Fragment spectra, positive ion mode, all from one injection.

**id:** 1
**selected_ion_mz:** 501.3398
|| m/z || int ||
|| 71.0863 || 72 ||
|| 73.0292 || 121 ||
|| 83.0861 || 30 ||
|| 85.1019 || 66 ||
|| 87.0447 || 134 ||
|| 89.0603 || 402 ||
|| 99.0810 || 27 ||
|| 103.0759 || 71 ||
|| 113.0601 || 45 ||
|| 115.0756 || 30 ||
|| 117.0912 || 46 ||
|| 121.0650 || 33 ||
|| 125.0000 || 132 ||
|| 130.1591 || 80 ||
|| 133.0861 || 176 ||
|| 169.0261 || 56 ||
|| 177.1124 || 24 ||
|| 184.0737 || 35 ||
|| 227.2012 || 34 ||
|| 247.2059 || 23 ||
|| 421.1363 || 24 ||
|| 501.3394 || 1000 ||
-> Fragments with one fitting formula: 130.1591 C8H20N+, 89.0603 C4H9O2+, 87.0447 C4H7O2+, 85.1019 C6H13+, 83.0861 C6H11+, 73.0292 C3H5O2+, 71.0863 C5H11+. Commonly read as 89.0603 (polyethylene glycol unit), though other structures fit. No formula scored well. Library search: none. Eluted at 28.9 min.

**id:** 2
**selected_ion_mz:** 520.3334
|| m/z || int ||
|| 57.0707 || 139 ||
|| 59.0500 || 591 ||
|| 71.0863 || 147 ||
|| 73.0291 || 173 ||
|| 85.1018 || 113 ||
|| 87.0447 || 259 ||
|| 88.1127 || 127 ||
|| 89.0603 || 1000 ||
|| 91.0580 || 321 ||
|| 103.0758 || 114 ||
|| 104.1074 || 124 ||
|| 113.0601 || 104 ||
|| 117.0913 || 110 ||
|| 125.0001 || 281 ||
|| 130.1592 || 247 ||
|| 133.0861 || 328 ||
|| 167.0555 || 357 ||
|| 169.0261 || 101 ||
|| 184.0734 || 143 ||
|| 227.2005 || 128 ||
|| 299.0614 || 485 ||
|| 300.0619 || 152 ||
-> Fragments with one fitting formula: 130.1592 C8H20N+, 104.1074 C5H14NO+, 89.0603 C4H9O2+, 88.1127 C5H14N+, 87.0447 C4H7O2+, 85.1018 C6H13+, 73.0291 C3H5O2+, 71.0863 C5H11+, 59.0500 C3H7O+, 57.0707 C4H9+. Commonly read as 89.0603 (polyethylene glycol unit), though other structures fit. No formula scored well. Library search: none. Eluted at 29.1 min.

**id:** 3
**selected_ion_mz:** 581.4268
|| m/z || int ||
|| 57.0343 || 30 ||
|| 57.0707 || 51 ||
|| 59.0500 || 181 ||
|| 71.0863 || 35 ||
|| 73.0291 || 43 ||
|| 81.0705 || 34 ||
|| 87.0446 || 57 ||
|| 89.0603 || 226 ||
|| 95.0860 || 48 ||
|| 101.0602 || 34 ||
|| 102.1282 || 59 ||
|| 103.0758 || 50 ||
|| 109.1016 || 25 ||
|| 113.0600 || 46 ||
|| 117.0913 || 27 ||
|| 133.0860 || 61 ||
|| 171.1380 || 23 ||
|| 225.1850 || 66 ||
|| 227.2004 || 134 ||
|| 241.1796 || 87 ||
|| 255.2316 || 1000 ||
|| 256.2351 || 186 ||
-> Fragments with one fitting formula: 102.1282 C6H16N+, 89.0603 C4H9O2+, 87.0446 C4H7O2+, 59.0500 C3H7O+, 57.0707 C4H9+. Commonly read as 89.0603 (polyethylene glycol unit), though other structures fit. Ranked ion formulas (unconfirmed): C30H61O10+, score 0.48; C31H57N4O6+, score 0.09. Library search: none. Eluted at 29.0 min.

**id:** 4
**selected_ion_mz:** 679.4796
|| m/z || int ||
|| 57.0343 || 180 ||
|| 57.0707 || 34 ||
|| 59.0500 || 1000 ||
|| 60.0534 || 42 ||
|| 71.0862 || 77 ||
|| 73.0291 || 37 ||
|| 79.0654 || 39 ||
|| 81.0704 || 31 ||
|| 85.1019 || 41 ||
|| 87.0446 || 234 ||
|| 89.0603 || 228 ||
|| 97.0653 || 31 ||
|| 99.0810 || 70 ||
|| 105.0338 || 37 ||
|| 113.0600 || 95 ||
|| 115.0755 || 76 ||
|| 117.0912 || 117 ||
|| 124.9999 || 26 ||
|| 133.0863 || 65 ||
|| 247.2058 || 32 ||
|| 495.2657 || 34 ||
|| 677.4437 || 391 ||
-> Fragments with one fitting formula: 89.0603 C4H9O2+, 87.0446 C4H7O2+, 71.0862 C5H11+, 59.0500 C3H7O+, 57.0343 C3H5O+. Commonly read as 89.0603 (polyethylene glycol unit), though other structures fit. No formula scored well. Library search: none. Eluted at 29.1 min.

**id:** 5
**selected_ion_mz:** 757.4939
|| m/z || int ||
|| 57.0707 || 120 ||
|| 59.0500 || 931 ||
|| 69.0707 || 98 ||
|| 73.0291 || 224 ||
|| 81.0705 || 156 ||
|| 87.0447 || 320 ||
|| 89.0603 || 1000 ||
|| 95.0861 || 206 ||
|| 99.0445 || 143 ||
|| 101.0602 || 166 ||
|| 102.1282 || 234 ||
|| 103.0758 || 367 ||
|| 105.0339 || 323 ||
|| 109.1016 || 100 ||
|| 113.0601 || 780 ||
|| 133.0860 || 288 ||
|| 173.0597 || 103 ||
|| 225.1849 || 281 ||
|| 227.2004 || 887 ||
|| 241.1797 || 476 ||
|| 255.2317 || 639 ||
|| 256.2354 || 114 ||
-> Fragments with one fitting formula: 102.1282 C6H16N+, 89.0603 C4H9O2+, 87.0447 C4H7O2+, 81.0705 C6H9+, 73.0291 C3H5O2+, 69.0707 C5H9+, 59.0500 C3H7O+, 57.0707 C4H9+. Commonly read as 89.0603 (polyethylene glycol unit), though other structures fit. No formula scored well. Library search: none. Eluted at 28.9 min.

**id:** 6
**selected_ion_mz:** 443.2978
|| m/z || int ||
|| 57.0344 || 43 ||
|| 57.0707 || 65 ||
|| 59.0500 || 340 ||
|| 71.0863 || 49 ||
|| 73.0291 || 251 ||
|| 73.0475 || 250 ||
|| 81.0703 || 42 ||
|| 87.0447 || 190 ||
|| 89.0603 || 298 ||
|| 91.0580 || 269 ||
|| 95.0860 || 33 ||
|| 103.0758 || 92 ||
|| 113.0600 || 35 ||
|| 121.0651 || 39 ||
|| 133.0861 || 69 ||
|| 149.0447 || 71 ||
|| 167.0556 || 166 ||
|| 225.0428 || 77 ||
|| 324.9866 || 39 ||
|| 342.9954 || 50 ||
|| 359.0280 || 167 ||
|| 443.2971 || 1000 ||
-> Fragments with one fitting formula: 89.0603 C4H9O2+, 87.0447 C4H7O2+, 73.0291 C3H5O2+, 71.0863 C5H11+, 59.0500 C3H7O+, 57.0707 C4H9+, 57.0344 C3H5O+. Commonly read as 89.0603 (polyethylene glycol unit), though other structures fit. No formula scored well. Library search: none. Eluted at 29.1 min.

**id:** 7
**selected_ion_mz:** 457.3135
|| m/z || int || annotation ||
|| 57.0706 || 96 || C4H9+ ||
|| 59.0500 || 358 || C3H7O+ ||
|| 69.0707 || 13 ||  ||
|| 71.0863 || 134 || C5H11+ ||
|| 73.0291 || 333 || C3H5O2+ ||
|| 73.0655 || 14 ||  ||
|| 81.0704 || 21 || C6H9+ ||
|| 83.0860 || 27 || C6H11+ ||
|| 85.1018 || 105 || C6H13+ ||
|| 87.0447 || 78 || C4H7O2+ ||
|| 89.0603 || 437 || C4H9O2+ ||
|| 103.0758 || 186 || C5H11O2+ ||
|| 109.1015 || 14 ||  ||
|| 113.0599 || 113 || C6H9O2+ ||
|| 121.0650 || 34 || C8H9O+ ||
|| 125.0001 || 185 ||  ||
|| 133.0860 || 112 ||  ||
|| 149.0232 || 33 ||  ||
|| 169.0258 || 51 ||  ||
|| 227.2010 || 59 || C14H27O2+ ||
|| 228.2047 || 29 ||  ||
|| 457.3132 || 1000 || C23H46NaO7+ precursor ||
-> Tentative composition C23H46NaO7+. Another ion of the same compound would help confirm this. Eluted at 29.1 min.

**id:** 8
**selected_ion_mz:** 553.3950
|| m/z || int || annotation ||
|| 59.0500 || 22 ||  ||
|| 89.0603 || 116 || C4H9O2+ ||
|| 133.0861 || 29 ||  ||
|| 227.2005 || 1000 || C14H27O2+ ||
|| 228.2039 || 153 ||  ||
-> Tentative composition C28H57O10+. Eluted at 28.8 min.

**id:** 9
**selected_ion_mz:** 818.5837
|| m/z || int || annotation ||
|| 57.0344 || 70 || C3H5O+ ||
|| 59.0500 || 476 || C3H7O+ ||
|| 69.0342 || 129 || C4H5O+ ||
|| 73.0292 || 172 || C3H5O2+ ||
|| 74.0972 || 424 ||  ||
|| 81.0706 || 79 || C6H9+ ||
|| 87.0447 || 317 || C4H7O2+ ||
|| 89.0603 || 990 || C4H9O2+ ||
|| 95.0861 || 85 || C7H11+ ||
|| 101.0602 || 90 || C5H9O2+ ||
|| 103.0759 || 113 || C5H11O2+ ||
|| 105.0340 || 426 || C7H5O+ ||
|| 113.0601 || 1000 || C6H9O2+ ||
|| 117.0914 || 81 || C6H13O2+ ||
|| 131.0493 || 73 || C9H7O+ ||
|| 133.0861 || 308 ||  ||
|| 149.0233 || 66 ||  ||
|| 171.1380 || 89 || C10H19O2+ ||
|| 173.0600 || 126 ||  ||
|| 227.2006 || 414 || C14H27O2+ ||
|| 255.2318 || 986 || C16H31O2+ ||
|| 256.2353 || 187 ||  ||
-> Tentative composition C40H84NO15+. Eluted at 28.9 min.

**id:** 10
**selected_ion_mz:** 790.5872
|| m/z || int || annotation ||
|| 57.0343 || 105 || C3H5O+ ||
|| 57.0708 || 79 || C4H9+ ||
|| 59.0500 || 912 || C3H7O+ ||
|| 69.0343 || 95 || C4H5O+ ||
|| 71.0863 || 73 || C5H11+ ||
|| 73.0291 || 134 || C3H5O2+ ||
|| 81.0705 || 81 || C6H9+ ||
|| 87.0447 || 233 || C4H7O2+ ||
|| 89.0603 || 684 || C4H9O2+ ||
|| 95.0861 || 67 || C7H11+ ||
|| 101.0602 || 68 || C5H9O2+ ||
|| 103.0758 || 182 || C5H11O2+ ||
|| 105.0339 || 274 || C7H5O+ ||
|| 113.0600 || 691 || C6H9O2+ ||
|| 114.0632 || 48 ||  ||
|| 115.0756 || 62 || C6H11O2+ ||
|| 117.0913 || 121 || C6H13O2+ ||
|| 133.0861 || 210 ||  ||
|| 173.0597 || 92 ||  ||
|| 227.2004 || 1000 || C14H27O2+ ||
|| 228.2039 || 347 ||  ||
|| 399.2714 || 53 ||  ||
-> Tentative composition C39H84NO14+. This spectrum alone may not be enough to confirm it. Eluted at 28.9 min.
Ranked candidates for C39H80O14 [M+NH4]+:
0.12 CCCCCCCCCCCCCOCCOCCOCCOCCOCCOCCOCCOCCOCCOCCOCCOCCOCCO
0.88 none of these

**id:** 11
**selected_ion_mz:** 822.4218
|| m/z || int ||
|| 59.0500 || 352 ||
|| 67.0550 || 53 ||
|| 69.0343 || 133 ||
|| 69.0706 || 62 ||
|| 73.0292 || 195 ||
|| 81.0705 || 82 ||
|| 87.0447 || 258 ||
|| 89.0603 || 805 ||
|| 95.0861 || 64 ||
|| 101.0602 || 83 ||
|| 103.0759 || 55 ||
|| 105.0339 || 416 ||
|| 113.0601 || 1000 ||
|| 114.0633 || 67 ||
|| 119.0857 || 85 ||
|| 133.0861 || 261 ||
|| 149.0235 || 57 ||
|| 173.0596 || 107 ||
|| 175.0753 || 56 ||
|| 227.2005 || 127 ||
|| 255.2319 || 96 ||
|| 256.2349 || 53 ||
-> Fragments with one fitting formula: 89.0603 C4H9O2+, 87.0447 C4H7O2+, 81.0705 C6H9+, 73.0292 C3H5O2+, 69.0706 C5H9+, 67.0550 C5H7+, 59.0500 C3H7O+. Commonly read as 89.0603 (polyethylene glycol unit), though other structures fit. No formula scored well. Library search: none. Eluted at 28.9 min.

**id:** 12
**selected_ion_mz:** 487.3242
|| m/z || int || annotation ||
|| 57.0707 || 77 || C4H9+ ||
|| 59.0500 || 104 || C3H7O+ ||
|| 69.0707 || 27 || C5H9+ ||
|| 71.0863 || 58 || C5H11+ ||
|| 73.0291 || 81 || C3H5O2+ ||
|| 81.0705 || 28 || C6H9+ ||
|| 83.0862 || 22 || C6H11+ ||
|| 85.1018 || 28 || C6H13+ ||
|| 87.0447 || 67 || C4H7O2+ ||
|| 89.0603 || 218 || C4H9O2+ ||
|| 95.0860 || 22 || C7H11+ ||
|| 103.0758 || 37 || C5H11O2+ ||
|| 105.0339 || 20 || C7H5O+ ||
|| 113.0600 || 31 || C6H9O2+ ||
|| 116.1437 || 62 ||  ||
|| 121.0650 || 33 || C8H9O+ ||
|| 133.0860 || 70 ||  ||
|| 149.0232 || 26 ||  ||
|| 227.2001 || 28 || C14H27O2+ ||
|| 228.2039 || 21 ||  ||
|| 257.9584 || 19 ||  ||
|| 487.3234 || 1000 || C24H48NaO8+ precursor ||
-> Ion C24H48NaO8+, likely [M+Na]+ of C24H48O8; structure open. Another ion of the same compound would help confirm this. Eluted at 28.9 min.

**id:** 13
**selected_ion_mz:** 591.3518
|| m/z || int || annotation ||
|| 57.0343 || 169 || C3H5O+ ||
|| 57.0708 || 62 || C4H9+ ||
|| 59.0500 || 944 || C3H7O+ ||
|| 71.0862 || 87 || C5H11+ ||
|| 73.0292 || 77 || C3H5O2+ ||
|| 73.0476 || 87 ||  ||
|| 85.1018 || 40 || C6H13+ ||
|| 87.0447 || 294 || C4H7O2+ ||
|| 89.0603 || 332 || C4H9O2+ ||
|| 91.0582 || 85 ||  ||
|| 99.0809 || 85 || C6H11O+ ||
|| 105.0338 || 40 ||  ||
|| 111.0442 || 43 || C6H7O2+ ||
|| 113.0600 || 108 || C6H9O2+ ||
|| 115.0758 || 78 || C6H11O2+ ||
|| 117.0912 || 106 || C6H13O2+ ||
|| 125.0000 || 110 || C4H6KO2+ ||
|| 133.0859 || 98 ||  ||
|| 157.0860 || 88 || C8H13O3+ ||
|| 285.0092 || 100 ||  ||
|| 299.0620 || 39 ||  ||
|| 589.3918 || 1000 ||  ||
-> Composition C28H56KO10+; not identified further. Likely class: Fatty Acyls. Another ion of the same compound would help confirm this. Eluted at 29.0 min.

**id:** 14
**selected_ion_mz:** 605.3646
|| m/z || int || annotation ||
|| 57.0344 || 149 || C3H5O+ ||
|| 57.0707 || 103 || C4H9+ ||
|| 59.0500 || 1000 || C3H7O+ ||
|| 69.0707 || 74 || C5H9+ ||
|| 71.0863 || 75 || C5H11+ ||
|| 73.0292 || 198 || C3H5O2+ ||
|| 81.0705 || 111 || C6H9+ ||
|| 87.0447 || 340 || C4H7O2+ ||
|| 89.0603 || 587 || C4H9O2+ ||
|| 95.0861 || 81 || C7H11+ ||
|| 99.0446 || 57 || C5H7O2+ ||
|| 99.0809 || 85 || C6H11O+ ||
|| 101.0601 || 59 || C5H9O2+ ||
|| 103.0759 || 135 || C5H11O2+ ||
|| 105.0339 || 115 || C7H5O+ ||
|| 113.0601 || 233 || C6H9O2+ ||
|| 115.0757 || 104 || C6H11O2+ ||
|| 117.0913 || 147 || C6H13O2+ ||
|| 133.0861 || 182 ||  ||
|| 175.0757 || 55 || C11H11O2+ ||
|| 227.2004 || 73 || C14H27O2+ ||
|| 603.4080 || 607 ||  ||
-> Tentatively CCCCCCCCCCCC(=O)OCCOCCOCCOCCOCCOCCOCCOCCOC or a related isomer (C29H58O10, [M+K]+). Another ion of the same compound would help confirm this. Eluted at 29.0 min.

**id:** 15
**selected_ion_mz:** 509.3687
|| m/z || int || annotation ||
|| 87.0447 || 44 || C4H7O2+ ||
|| 89.0603 || 148 || C4H9O2+ ||
|| 117.0913 || 23 ||  ||
|| 133.0861 || 60 ||  ||
|| 184.0733 || 21 ||  ||
|| 227.2005 || 1000 || C14H27O2+ ||
|| 228.2038 || 275 ||  ||
|| 229.2064 || 31 ||  ||
-> Tentative composition C26H53O9+. Eluted at 28.9 min.

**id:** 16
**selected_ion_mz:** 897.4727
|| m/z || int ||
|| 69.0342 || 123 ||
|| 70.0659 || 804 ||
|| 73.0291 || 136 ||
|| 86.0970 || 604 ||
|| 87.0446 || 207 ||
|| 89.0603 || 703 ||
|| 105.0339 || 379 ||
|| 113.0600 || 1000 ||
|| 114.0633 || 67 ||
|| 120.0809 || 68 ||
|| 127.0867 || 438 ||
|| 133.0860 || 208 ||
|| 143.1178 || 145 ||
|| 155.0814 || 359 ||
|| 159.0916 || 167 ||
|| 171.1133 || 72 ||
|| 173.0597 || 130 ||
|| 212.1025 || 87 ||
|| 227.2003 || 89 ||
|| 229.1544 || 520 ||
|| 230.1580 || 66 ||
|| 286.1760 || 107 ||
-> Fragments with one fitting formula: 89.0603 C4H9O2+, 87.0446 C4H7O2+, 86.0970 C5H12N+, 73.0291 C3H5O2+, 70.0659 C4H8N+. Commonly read as 89.0603 (polyethylene glycol unit), 86.0970 (leucine or isoleucine immonium), 70.0659 (proline immonium), though other structures fit. No formula scored well. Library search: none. Eluted at 29.0 min.

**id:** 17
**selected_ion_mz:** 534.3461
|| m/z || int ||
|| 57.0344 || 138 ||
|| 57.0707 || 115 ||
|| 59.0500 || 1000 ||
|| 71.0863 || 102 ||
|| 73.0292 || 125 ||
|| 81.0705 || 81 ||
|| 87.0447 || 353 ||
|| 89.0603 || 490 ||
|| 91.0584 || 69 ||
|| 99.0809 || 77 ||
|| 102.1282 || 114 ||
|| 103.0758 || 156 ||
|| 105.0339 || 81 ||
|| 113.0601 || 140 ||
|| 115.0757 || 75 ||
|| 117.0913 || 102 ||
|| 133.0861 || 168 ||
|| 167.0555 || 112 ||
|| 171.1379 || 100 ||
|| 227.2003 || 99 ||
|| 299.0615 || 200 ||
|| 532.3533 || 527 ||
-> Fragments with one fitting formula: 102.1282 C6H16N+, 89.0603 C4H9O2+, 87.0447 C4H7O2+, 81.0705 C6H9+, 73.0292 C3H5O2+, 71.0863 C5H11+, 59.0500 C3H7O+, 57.0707 C4H9+, 57.0344 C3H5O+. Commonly read as 89.0603 (polyethylene glycol unit), though other structures fit. No formula scored well. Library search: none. Eluted at 28.9 min.

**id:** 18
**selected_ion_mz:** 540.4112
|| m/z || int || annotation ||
|| 59.0500 || 123 || C3H7O+ ||
|| 103.0759 || 85 || C5H11O2+ ||
|| 227.2005 || 1000 || C14H27O2+ ||
|| 228.2039 || 162 ||  ||
-> Tentatively CCCCCCCCCCCC(=O)OCCOCCOCCOCCOCCOCCOCCOC or a related isomer (C27H54O9, [M+NH4]+). Likely class: Fatty Acyls. Eluted at 28.9 min.
Ranked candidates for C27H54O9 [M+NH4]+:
0.41 CCCCCCCCCCCC(=O)OCCOCCOCCOCCOCCOCCOCCOC
0.59 none of these

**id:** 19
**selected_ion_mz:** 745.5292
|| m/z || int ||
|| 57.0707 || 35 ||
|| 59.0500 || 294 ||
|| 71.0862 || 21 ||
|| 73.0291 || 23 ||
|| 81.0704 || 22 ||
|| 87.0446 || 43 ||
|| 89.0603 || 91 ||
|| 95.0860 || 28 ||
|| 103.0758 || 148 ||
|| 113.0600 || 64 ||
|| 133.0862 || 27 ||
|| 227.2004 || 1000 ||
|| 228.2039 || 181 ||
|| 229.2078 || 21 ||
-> Fragments with one fitting formula: 89.0603 C4H9O2+, 59.0500 C3H7O+. No formula scored well. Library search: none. Eluted at 29.0 min.

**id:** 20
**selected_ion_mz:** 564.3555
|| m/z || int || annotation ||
|| 57.0344 || 86 || C3H5O+ ||
|| 57.0708 || 169 || C4H9+ ||
|| 59.0500 || 637 || C3H7O+ ||
|| 71.0863 || 182 || C5H11+ ||
|| 73.0292 || 149 || C3H5O2+ ||
|| 81.0706 || 89 || C6H9+ ||
|| 85.1019 || 150 || C6H13+ ||
|| 87.0447 || 301 || C4H7O2+ ||
|| 88.1127 || 176 ||  ||
|| 89.0604 || 1000 || C4H9O2+ ||
|| 95.0861 || 67 || C7H11+ ||
|| 103.0759 || 105 || C5H11O2+ ||
|| 105.0340 || 115 || C7H5O+ ||
|| 113.0601 || 195 || C6H9O2+ ||
|| 117.0915 || 71 || C6H13O2+ ||
|| 125.0002 || 426 || C2H6O4P+ ||
|| 130.1593 || 82 ||  ||
|| 133.0862 || 305 ||  ||
|| 149.0235 || 69 ||  ||
|| 169.0262 || 150 || C4H10O5P+ ||
|| 227.2006 || 149 || C14H27O2+ ||
|| 235.9765 || 64 ||  ||
-> Ion C24H55NO11P+, likely [M+NH4]+ of C24H51O11P; structure open. Eluted at 28.8 min.
Ranked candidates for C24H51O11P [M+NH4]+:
0.17 CCCCCCCCCCOCCOCCOCCOCCOCCOCCOCCOP(=O)(O)O (in silico)
0.83 none of these

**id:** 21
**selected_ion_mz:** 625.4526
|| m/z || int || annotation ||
|| 57.0343 || 46 || C3H5O+ ||
|| 57.0707 || 38 ||  ||
|| 59.0499 || 352 || C3H7O+ ||
|| 69.0706 || 37 ||  ||
|| 73.0291 || 90 || C3H5O2+ ||
|| 81.0704 || 68 || C6H9+ ||
|| 83.0860 || 35 ||  ||
|| 87.0446 || 156 || C4H7O2+ ||
|| 89.0603 || 312 || C4H9O2+ ||
|| 95.0861 || 95 || C7H11+ ||
|| 99.0445 || 76 || C5H7O2+ ||
|| 103.0756 || 167 || C5H11O2+ ||
|| 113.0600 || 63 || C6H9O2+ ||
|| 133.0859 || 82 ||  ||
|| 143.1068 || 41 || C8H15O2+ ||
|| 225.1845 || 184 || C14H25O2+ ||
|| 227.2003 || 262 || C14H27O2+ ||
|| 228.2027 || 40 ||  ||
|| 241.1797 || 270 || C14H25O3+ ||
|| 242.1821 || 36 ||  ||
|| 255.2316 || 1000 || C16H31O2+ ||
|| 256.2349 || 179 ||  ||
-> Tentative composition C32H65O11+. Another ion of the same compound would help confirm this. Eluted at 28.9 min.

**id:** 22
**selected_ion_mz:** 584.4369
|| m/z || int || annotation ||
|| 59.0500 || 135 || C3H7O+ ||
|| 103.0758 || 121 || C5H11O2+ ||
|| 227.2004 || 1000 || C14H27O2+ ||
|| 228.2038 || 165 ||  ||
-> Likely CCCCCCCCCCCC(=O)OCCOCCOCCOCCOCCOCCOCCOCCOC or a close isomer (C29H58O10, [M+NH4]+). Likely class: Fatty Acyls. Eluted at 29.0 min.
Ranked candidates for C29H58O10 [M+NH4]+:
0.73 CCCCCCCCCCCC(=O)OCCOCCOCCOCCOCCOCCOCCOCCOC
0.27 none of these

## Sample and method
Sample origin: Theonella swinhoei
Mass spectrometer: Q Exactive
Sample: strain: yellow chemotype
Title: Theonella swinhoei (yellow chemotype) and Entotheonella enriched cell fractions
